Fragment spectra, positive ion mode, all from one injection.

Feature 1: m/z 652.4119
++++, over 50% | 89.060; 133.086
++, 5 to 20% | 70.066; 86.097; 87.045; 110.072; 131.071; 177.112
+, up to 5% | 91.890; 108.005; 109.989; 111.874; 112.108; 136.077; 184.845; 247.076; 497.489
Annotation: [M+NH4]+ of C28H58O15, probably HO-PEG14-OH, OCCOCCOCCOCCOCCOCCOCCOCCOCCOCCOCCOCCOCCOCCO. Class: Organooxygen compounds. Elutes at 3.1 min.
Possible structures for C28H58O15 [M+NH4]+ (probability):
  HO-PEG14-OH, OCCOCCOCCOCCOCCOCCOCCOCCOCCOCCOCCOCCOCCOCCO (0.83)
  other (0.17)

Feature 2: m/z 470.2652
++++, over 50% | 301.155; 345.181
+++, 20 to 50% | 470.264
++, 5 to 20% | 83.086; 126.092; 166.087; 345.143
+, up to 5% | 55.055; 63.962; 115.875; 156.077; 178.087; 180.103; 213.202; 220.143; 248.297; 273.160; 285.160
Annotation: Candidate ion formulas, none certain: C26H36N3O5+ (score 0.55, explains 75%). Top candidate: [M+H]+ of C26H35N3O5. If C26H36N3O5+: assigned ions: 345.181 C19H25N2O4+, 301.155 C17H21N2O3+, 166.087 C9H12NO2+, 83.086 C6H11+. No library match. Elutes at 3.6 min.

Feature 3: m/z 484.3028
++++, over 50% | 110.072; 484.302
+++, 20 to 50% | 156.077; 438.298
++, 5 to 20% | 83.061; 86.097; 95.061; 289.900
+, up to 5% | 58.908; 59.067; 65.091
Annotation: Losses from the precursor: CH2O2 to 438.298. Ion C24H42N3O7+, likely [M+H]+ of C24H41N3O7; structure open. Elutes at 3.4 min.
Possible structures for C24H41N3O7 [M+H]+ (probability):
  CC(CCCCCCCCCC(=O)NC(Cc1cnc[nH]1)C(=O)O)OC1OC(C)C(O)CC1O (in silico) (0.11)
  other (0.89)

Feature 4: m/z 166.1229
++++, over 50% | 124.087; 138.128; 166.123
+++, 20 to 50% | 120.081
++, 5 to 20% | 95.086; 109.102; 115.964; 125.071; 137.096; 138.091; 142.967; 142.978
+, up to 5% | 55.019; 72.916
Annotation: Losses from the precursor: CO to 138.128, C2H6O to 120.081. Fragment formulas: 138.128 C9H16N+, 120.081 C8H10N+, 95.086 C7H11+. Tentative composition C10H16NO+. Elutes at 3.2 min.

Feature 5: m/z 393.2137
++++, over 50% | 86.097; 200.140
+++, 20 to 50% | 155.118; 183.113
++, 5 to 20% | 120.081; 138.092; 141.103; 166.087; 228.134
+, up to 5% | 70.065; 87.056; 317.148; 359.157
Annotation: Fragment formulas: 200.140 C9H18N3O2+, 183.113 C9H15N2O2+, 86.097 C5H12N+. [M+H]+ of C19H28N4O5; a weak lead is Asn-Leu-Phe, CC(C)CC(NC(=O)C(N)CC(N)=O)C(=O)NC(Cc1ccccc1)C(=O)O or something close to it. Elutes at 2.9 min.
Possible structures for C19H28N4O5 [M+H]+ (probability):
  Asn-Ile-Phe, CCC(C)C(NC(=O)C(N)CC(N)=O)C(=O)NC(Cc1ccccc1)C(=O)O (0.06)
  Asn-Leu-Phe, CC(C)CC(NC(=O)C(N)CC(N)=O)C(=O)NC(Cc1ccccc1)C(=O)O (0.05)
  other (0.89)

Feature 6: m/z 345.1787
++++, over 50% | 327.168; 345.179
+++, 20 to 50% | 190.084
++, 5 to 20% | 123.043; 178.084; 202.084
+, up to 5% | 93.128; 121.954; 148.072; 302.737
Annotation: Losses from the precursor: H2O to 327.168. Candidate ion formulas, none certain: C17H26N2NaO4+ (score 0.15, explains 67%). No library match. Elutes at 3.4 min.

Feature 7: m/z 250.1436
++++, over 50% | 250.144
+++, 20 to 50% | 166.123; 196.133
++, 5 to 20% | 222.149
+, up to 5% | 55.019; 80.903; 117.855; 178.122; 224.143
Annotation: Losses from the precursor: CO to 222.149. Tentative composition C14H20NO3+. Elutes at 3.6 min.

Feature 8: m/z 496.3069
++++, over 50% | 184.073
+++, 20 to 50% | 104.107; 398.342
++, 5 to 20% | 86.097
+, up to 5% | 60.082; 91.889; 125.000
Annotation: Small ions: 104.107 C5H14NO+, 86.097 C5H12N+. Possible markers: 104.107 (choline). No formula scored well. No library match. Elutes at 3.7 min.

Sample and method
Species: Homo sapiens
Mass spectrometer: Q Exactive
Preparation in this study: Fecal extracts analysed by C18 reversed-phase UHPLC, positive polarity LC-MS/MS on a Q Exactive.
Sample metadata: method: C18 RP-UHPLC, positive LC-MS/MS, Q Exactive; time: day 10; material: feces
Data set: SEED - Hyperbaric Follow-Up Nov 2020
Tags: human, fecal
